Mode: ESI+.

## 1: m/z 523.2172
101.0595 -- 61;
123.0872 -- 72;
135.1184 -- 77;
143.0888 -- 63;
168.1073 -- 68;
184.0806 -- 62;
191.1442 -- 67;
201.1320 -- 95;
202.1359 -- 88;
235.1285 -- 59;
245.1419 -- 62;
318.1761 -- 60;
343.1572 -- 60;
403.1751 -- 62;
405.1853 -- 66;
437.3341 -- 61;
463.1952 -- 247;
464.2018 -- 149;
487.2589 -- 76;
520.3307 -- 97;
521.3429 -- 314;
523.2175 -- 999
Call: Losses from the precursor: C2H4O2 to 463.1952, C6H12O6 to 343.1572. Fragments with one fitting formula: 135.1184 C10H15+. tR 270 s.

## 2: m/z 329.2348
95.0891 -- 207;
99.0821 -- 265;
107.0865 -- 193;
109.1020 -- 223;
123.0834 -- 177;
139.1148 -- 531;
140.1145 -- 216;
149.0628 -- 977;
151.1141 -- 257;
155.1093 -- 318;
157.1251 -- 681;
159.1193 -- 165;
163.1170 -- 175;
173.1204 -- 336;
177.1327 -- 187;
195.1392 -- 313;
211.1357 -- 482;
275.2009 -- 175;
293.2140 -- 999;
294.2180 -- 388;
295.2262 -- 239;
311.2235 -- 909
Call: Likely formula C18H32O5 ([M+H]+, ion C18H33O5+). tR 269 s.
Fragment ions: m/z 311.2235 C18H31O4+ (loss of H2O); m/z 293.2140 C18H29O3+ (loss of 2 H2O); m/z 275.2009 C18H27O2+ (loss of 3 H2O); m/z 211.1357 C12H19O3+; m/z 195.1392 C12H19O2+; m/z 173.1204 C9H17O3+; m/z 159.1193 C12H15+; m/z 157.1251 C9H17O2+; m/z 155.1093 C9H15O2+; m/z 151.1141 C10H15O+; m/z 109.1020 C8H13+; m/z 107.0865 C8H11+; m/z 99.0821 C6H11O+

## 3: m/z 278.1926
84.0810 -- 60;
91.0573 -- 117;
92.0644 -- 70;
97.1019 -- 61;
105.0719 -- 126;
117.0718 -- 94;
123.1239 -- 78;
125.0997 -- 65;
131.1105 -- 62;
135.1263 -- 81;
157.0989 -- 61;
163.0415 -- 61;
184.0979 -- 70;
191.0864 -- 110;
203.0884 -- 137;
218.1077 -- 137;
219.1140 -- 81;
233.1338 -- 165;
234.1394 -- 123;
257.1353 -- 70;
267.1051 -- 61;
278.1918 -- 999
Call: Ion formula probably C20H24N+. tR 269 s.

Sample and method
Species: Homo sapiens
Mass spectrometer: maXis
Study design: Skin and body-site metabolomes of human volunteers (surfers) sampled at several body sites. Each volunteer was swabbed at up to nine body sites, allowing comparison of metabolite profiles between body sites.
Preparation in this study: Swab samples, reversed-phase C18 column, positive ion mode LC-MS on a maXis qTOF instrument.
Material: skin swab, navel
Method: C18 column, positive mode, maXis
Dataset: Surferbiome Morocco
Tags: surferbiome, americangut
Repository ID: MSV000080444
